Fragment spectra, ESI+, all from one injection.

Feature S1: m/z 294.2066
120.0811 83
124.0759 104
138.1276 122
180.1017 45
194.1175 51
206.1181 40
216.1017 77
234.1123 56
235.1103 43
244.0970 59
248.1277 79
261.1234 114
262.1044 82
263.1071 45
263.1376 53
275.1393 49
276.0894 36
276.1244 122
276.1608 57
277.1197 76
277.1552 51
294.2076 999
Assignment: Ion C17H28NO3+, likely [M+H]+ of C17H27NO3; structure open. Observed at 4.0 min.

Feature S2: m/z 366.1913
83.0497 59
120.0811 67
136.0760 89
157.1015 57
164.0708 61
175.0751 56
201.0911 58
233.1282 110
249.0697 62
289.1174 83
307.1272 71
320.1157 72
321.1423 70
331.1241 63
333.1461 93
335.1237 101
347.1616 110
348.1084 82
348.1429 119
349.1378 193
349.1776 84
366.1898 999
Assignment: Low-mass fragments fit 157.1015 C12H13+, 136.0760 C8H10NO+, 120.0811 C8H10N+, 83.0497 C5H7O+. Commonly read as 136.0760 (tyrosine immonium), 120.0811 (phenylalanine immonium), though other structures fit. Observed at 4.0 min.

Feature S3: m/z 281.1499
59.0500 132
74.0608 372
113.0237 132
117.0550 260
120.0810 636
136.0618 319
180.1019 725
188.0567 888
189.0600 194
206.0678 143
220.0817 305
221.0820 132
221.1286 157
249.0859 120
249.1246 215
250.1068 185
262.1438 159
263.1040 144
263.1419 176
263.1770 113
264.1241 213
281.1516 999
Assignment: Ion C14H21N2O4+, likely [M+H]+ of C14H20N2O4; structure open. Class: Carboxylic acids and derivatives. (p = 0.98). Observed at 4.0 min.
Annotated peaks: 59.0500 C3H7O+; 74.0608 C3H8NO+; 113.0237 C5H5O3+; 117.0550 C5H9O3+; 120.0810 C8H10N+; 136.0618 C4H10NO4+; 180.1019 C10H14NO2+; 221.0820 C12H13O4+ (loss of C2H8N2); 221.1286 C12H17N2O2+ (loss of C2H4O2); 249.1246 C13H17N2O3+ (loss of CH4O); 264.1241 C14H18NO4+ (loss of NH3); 281.1516 C14H21N2O4+ (precursor)

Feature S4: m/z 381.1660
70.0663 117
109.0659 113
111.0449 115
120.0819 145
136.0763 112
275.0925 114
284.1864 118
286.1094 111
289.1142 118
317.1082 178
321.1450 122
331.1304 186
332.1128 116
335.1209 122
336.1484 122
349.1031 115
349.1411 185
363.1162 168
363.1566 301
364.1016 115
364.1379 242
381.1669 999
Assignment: Tentative composition C18H25N2O7+. (p = 0.54). Observed at 4.0 min.
Annotated peaks: 70.0663 C4H8N+; 109.0659 C7H9O+; 111.0449 C6H7O2+; 120.0819 C8H10N+; 136.0763 C8H10NO+; 275.0925 C15H15O5+; 286.1094 C16H16NO4+ (loss of C2H9NO3); 321.1450 C16H21N2O5+ (loss of C2H4O2); 331.1304 C17H19N2O5+ (loss of CH6O2); 332.1128 C17H18NO6+ (loss of CH7NO); 349.1411 C17H21N2O6+ (loss of CH4O); 363.1566 C18H23N2O6+ (loss of H2O); 381.1669 C18H25N2O7+ (precursor)

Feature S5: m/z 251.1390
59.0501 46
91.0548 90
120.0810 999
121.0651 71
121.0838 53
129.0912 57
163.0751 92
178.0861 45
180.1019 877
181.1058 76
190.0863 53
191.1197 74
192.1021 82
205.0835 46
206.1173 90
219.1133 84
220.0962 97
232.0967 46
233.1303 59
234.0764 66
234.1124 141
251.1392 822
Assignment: Tentatively COC(=O)C(Cc1ccccc1)NC(=O)C(C)N or a related isomer (C13H18N2O3, [M+H]+). (p = 0.60). Observed at 4.0 min.
Possible structures for C13H18N2O3 [M+H]+ (probability): COC(=O)C(Cc1ccccc1)NC(=O)C(C)N 60%; not listed 40%
Annotated peaks: 59.0501 C3H7O+; 91.0548 C7H7+; 120.0810 C8H10N+; 121.0651 C8H9O+; 129.0912 C7H13O2+; 163.0751 C10H11O2+ (loss of C3H8N2O); 178.0861 C10H12NO2+ (loss of C3H7NO); 180.1019 C10H14NO2+ (loss of C3H5NO); 190.0863 C11H12NO2+ (loss of C2H7NO); 192.1021 C11H14NO2+ (loss of C2H5NO); 206.1173 C12H16NO2+ (loss of CH3NO); 219.1133 C12H15N2O2+ (loss of CH4O); 234.1124 C13H16NO3+ (loss of NH3); 251.1392 C13H19N2O3+ (precursor)

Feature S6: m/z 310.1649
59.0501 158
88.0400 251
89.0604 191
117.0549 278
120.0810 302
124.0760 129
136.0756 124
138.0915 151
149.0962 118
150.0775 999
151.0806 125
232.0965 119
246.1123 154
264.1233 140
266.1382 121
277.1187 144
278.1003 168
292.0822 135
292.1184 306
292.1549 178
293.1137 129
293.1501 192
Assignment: Tentative composition C16H24NO5+. This ion alone may not settle the call. (p = 0.73). Observed at 4.1 min.
Annotated peaks: 59.0501 C3H7O+; 88.0400 C3H6NO2+; 89.0604 C4H9O2+; 117.0549 C5H9O3+; 120.0810 C8H10N+; 124.0760 C7H10NO+; 136.0756 C8H10NO+; 138.0915 C8H12NO+; 149.0962 C10H13O+; 150.0775 C5H12NO4+; 246.1123 C14H16NO3+ (loss of C2H8O2); 264.1233 C14H18NO4+ (loss of C2H6O); 292.1549 C16H22NO4+ (loss of H2O)

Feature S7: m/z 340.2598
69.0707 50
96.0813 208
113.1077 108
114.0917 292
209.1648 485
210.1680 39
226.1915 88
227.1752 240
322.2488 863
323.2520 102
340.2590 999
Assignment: [M+H]+ of C18H33N3O3, probably O=C1CCCCCNC(=O)CCCCCNC(=O)CCCCCN1. (p = 0.75). Observed at 4.0 min.
Possible structures for C18H33N3O3 [M+H]+ (probability): O=C1CCCCCNC(=O)CCCCCNC(=O)CCCCCN1 75%; not listed 25%
Annotated peaks: 69.0707 C5H9+; 96.0813 C6H10N+; 113.1077 C6H13N2+; 114.0917 C6H12NO+; 209.1648 C12H21N2O+; 226.1915 C12H24N3O+; 227.1752 C12H23N2O2+; 322.2488 C18H32N3O2+ (loss of H2O); 340.2590 C18H34N3O3+ (precursor)

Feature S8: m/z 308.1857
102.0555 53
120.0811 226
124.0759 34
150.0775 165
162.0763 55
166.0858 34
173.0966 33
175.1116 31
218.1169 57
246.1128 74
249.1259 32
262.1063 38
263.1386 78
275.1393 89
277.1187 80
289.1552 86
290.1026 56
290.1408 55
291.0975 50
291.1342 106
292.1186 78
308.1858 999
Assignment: Ion C17H26NO4+, likely [M+H]+ of C17H25NO4; structure open. This scan alone may not settle the call. (p = 0.76). Observed at 4.0 min.
Annotated peaks: 102.0555 C4H8NO2+; 120.0811 C8H10N+; 124.0759 C7H10NO+; 150.0775 C5H12NO4+; 162.0763 C6H12NO4+; 166.0858 C9H12NO2+; 173.0966 C12H13O+; 175.1116 C12H15O+; 246.1128 C14H16NO3+ (loss of C3H10O); 308.1858 C17H26NO4+ (precursor)

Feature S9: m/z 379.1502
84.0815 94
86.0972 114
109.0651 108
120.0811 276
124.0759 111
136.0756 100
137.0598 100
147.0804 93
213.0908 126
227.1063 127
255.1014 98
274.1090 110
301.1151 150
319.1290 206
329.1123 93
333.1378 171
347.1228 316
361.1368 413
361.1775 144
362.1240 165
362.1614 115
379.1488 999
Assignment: Losses from the precursor: NH3 to 362.1240, C2H4O2 to 319.1290. Low-mass fragments fit 124.0759 C7H10NO+, 120.0811 C8H10N+, 109.0651 C7H9O+, 86.0972 C5H12N+, 84.0815 C5H10N+. Commonly read as 120.0811 (phenylalanine immonium), 86.0972 (leucine or isoleucine immonium), 84.0815 (lysine or pipecolate immonium), though other structures fit. Observed at 4.1 min.

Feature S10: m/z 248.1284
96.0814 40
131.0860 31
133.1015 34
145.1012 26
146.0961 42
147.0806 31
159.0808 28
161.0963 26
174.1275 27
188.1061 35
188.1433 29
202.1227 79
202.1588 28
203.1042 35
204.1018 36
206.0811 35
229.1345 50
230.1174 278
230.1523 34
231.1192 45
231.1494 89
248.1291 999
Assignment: Ion C14H18NO3+, likely [M+H]+ of C14H17NO3; structure open. (p = 0.84). Observed at 4.1 min.
Annotated peaks: 96.0814 C6H10N+; 131.0860 C10H11+; 145.1012 C11H13+; 146.0961 C10H12N+; 147.0806 C10H11O+; 159.0808 C11H11O+ (loss of C3H7NO2); 161.0963 C11H13O+ (loss of C3H5NO2); 174.1275 C12H16N+ (loss of C2H2O3); 202.1227 C13H16NO+ (loss of CH2O2); 204.1018 C12H14NO2+ (loss of C2H4O); 206.0811 C11H12NO3+ (loss of C3H6); 230.1174 C14H16NO2+ (loss of H2O); 248.1291 C14H18NO3+ (precursor)

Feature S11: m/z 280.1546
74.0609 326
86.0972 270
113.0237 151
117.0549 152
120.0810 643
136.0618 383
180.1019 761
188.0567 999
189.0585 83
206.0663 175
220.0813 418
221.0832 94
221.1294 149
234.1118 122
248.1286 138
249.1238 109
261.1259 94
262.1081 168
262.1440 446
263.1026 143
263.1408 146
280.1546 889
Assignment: Tentative composition C15H22NO4+. (p = 0.84). Observed at 4.1 min.
Annotated peaks: 74.0609 C3H8NO+; 86.0972 C5H12N+; 113.0237 C5H5O3+; 117.0549 C5H9O3+; 120.0810 C8H10N+; 136.0618 C4H10NO4+; 180.1019 C10H14NO2+; 248.1286 C14H18NO3+ (loss of CH4O); 262.1440 C15H20NO3+ (loss of H2O); 280.1546 C15H22NO4+ (precursor)

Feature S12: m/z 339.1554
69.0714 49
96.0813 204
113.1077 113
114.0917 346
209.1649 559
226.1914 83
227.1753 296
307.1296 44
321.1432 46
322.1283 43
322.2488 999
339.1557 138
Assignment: Tentative composition C16H23N2O6+. This scan alone may not settle the call. Observed at 4.1 min.

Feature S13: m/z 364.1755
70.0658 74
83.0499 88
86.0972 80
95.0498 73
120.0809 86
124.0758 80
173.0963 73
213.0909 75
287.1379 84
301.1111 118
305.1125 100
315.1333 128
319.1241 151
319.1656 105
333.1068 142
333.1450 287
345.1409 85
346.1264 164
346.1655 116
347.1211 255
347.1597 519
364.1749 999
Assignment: Tentative composition C19H26NO6+. Observed at 4.1 min.

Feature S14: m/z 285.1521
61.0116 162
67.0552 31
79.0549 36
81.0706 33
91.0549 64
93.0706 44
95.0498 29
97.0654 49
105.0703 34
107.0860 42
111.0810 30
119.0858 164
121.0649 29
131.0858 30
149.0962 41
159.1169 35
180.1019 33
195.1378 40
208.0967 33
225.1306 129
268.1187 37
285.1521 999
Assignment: Losses from the precursor: C2H4O2 to 225.1306. Low-mass fragments fit 121.0649 C8H9O+, 119.0858 C9H11+, 111.0810 C7H11O+, 107.0860 C8H11+, 105.0703 C8H9+, 97.0654 C6H9O+, 95.0498 C6H7O+, 93.0706 C7H9+, 91.0549 C7H7+, 81.0706 C6H9+, 79.0549 C6H7+. Commonly read as 91.0549 (benzyl or tropylium), though other structures fit. Observed at 4.1 min.

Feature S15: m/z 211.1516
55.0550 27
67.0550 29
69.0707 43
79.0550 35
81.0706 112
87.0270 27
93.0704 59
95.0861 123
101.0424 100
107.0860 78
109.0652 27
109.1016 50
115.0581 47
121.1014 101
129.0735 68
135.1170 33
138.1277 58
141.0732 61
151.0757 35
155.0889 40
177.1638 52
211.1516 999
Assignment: Losses from the precursor: H2S to 177.1638, C4H8 to 155.0889. Low-mass fragments fit 135.1170 C10H15+, 109.1016 C8H13+, 107.0860 C8H11+, 95.0861 C7H11+, 93.0704 C7H9+, 81.0706 C6H9+, 79.0550 C6H7+, 69.0707 C5H9+, 67.0550 C5H7+, 55.0550 C4H7+. Observed at 4.0 min.

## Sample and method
Listed for the study as a whole: Synechococcus, environmental samples
MS platform: Q Exactive
Method: Pos mode, MS2
Study: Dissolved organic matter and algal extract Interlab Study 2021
Tags: Marine water, Phytoplankton
Accession: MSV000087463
